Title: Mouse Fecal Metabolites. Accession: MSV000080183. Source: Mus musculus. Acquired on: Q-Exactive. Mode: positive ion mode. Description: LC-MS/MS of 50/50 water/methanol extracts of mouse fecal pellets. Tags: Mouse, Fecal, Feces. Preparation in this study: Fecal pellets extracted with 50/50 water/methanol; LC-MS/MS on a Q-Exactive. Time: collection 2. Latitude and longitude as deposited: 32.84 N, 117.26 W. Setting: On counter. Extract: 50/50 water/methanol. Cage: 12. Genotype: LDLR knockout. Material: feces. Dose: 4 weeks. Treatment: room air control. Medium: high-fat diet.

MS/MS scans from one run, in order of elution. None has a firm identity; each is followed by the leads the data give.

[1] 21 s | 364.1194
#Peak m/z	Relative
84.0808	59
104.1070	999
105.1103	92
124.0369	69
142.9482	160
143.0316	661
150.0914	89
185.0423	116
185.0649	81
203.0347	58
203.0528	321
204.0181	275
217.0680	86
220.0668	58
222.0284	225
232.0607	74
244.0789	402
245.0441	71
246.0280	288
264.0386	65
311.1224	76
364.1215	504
Low-mass fragments fit 104.1070 C5H14NO+, 84.0808 C5H10N+. Often a marker: 104.1070 (choline); isomers are possible.

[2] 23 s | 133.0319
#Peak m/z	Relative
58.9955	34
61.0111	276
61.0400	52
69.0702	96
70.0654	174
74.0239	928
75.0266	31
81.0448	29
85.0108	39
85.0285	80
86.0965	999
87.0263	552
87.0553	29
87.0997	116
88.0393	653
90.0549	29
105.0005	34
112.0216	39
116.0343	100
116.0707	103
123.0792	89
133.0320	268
Losses from the precursor: CH2O2 to 87.0263. Low-mass fragments fit 85.0285 C4H5O2+, 69.0702 C5H9+.

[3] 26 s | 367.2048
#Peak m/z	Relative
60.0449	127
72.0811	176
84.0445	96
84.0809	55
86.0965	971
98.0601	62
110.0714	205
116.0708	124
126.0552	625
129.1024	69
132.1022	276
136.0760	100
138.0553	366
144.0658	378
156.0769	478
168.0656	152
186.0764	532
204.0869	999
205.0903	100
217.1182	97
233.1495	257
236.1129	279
Low-mass fragments fit 144.0658 C6H10NO3+, 116.0708 C5H10NO2+, 86.0965 C5H12N+, 84.0809 C5H10N+, 84.0445 C4H6NO+, 72.0811 C4H10N+, 60.0449 C2H6NO+. Often a marker: 86.0965 (leucine or isoleucine immonium); isomers are possible.

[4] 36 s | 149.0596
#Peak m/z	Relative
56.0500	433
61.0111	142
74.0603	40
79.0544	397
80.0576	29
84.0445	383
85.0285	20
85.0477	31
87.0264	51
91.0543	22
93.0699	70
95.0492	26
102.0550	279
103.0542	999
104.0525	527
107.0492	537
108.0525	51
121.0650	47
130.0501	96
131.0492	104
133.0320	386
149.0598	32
Ion C9H9O2+, likely [M+H]+ of C9H8O2; structure open.

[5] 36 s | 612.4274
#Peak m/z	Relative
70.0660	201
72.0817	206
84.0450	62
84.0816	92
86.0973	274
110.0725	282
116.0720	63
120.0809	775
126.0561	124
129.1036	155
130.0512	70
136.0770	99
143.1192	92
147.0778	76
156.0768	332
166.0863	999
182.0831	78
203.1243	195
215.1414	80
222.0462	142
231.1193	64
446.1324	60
Low-mass fragments fit 126.0561 C6H8NO2+, 120.0809 C8H10N+, 86.0973 C5H12N+, 84.0816 C5H10N+, 84.0450 C4H6NO+, 72.0817 C4H10N+, 70.0660 C4H8N+. Often a marker: 120.0809 (phenylalanine immonium), 86.0973 (leucine or isoleucine immonium), 70.0660 (proline immonium); isomers are possible.

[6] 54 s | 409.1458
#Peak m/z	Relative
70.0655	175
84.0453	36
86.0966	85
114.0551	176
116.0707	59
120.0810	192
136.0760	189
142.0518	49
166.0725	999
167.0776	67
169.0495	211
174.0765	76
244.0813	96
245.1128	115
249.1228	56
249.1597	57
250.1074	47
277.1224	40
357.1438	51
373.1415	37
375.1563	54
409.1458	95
Low-mass fragments fit 120.0810 C8H10N+, 116.0707 C5H10NO2+, 114.0551 C5H8NO2+, 86.0966 C5H12N+, 70.0655 C4H8N+. Often a marker: 120.0810 (phenylalanine immonium), 70.0655 (proline immonium); isomers are possible.

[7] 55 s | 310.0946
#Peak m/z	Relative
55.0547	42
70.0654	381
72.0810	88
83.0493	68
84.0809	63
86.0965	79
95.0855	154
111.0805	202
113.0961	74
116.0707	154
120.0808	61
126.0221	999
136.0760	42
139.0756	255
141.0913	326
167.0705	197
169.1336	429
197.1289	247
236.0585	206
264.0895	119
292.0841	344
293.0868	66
Ion C11H20NO7S+, likely [M+H]+ of C11H19NO7S; structure open.
Peaks:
- 55.0547 = C4H7+
- 70.0654 = C4H8N+
- 72.0810 = C4H10N+
- 83.0493 = C5H7O+
- 84.0809 = C5H10N+
- 86.0965 = C5H12N+
- 95.0855 = C7H11+
- 111.0805 = C7H11O+
- 113.0961 = C7H13O+
- 116.0707 = C5H10NO2+
- 120.0808 = C8H10N+
- 126.0221 = C2H8NO3S+
- 136.0760 = C8H10NO+
- 139.0756 = C8H11O2+
- 141.0913 = C8H13O2+
- 167.0705 = C9H11O3+
- 236.0585 = C8H14NO5S+ loss of C3H6O2
- 264.0895 = C10H18NO5S+ loss of CH2O2
- 292.0841 = C11H18NO6S+ loss of H2O

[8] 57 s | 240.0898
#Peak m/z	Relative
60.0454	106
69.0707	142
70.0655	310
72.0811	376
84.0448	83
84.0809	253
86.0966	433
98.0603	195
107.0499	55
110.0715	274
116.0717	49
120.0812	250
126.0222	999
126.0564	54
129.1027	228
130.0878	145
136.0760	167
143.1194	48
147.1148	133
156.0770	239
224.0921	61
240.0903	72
Low-mass fragments fit 120.0812 C8H10N+, 107.0499 C7H7O+, 86.0966 C5H12N+, 84.0809 C5H10N+, 84.0448 C4H6NO+, 72.0811 C4H10N+, 70.0655 C4H8N+, 69.0707 C5H9+, 60.0454 C2H6NO+. Often a marker: 120.0812 (phenylalanine immonium), 86.0966 (leucine or isoleucine immonium), 84.0809 (lysine or pipecolate immonium); isomers are possible.
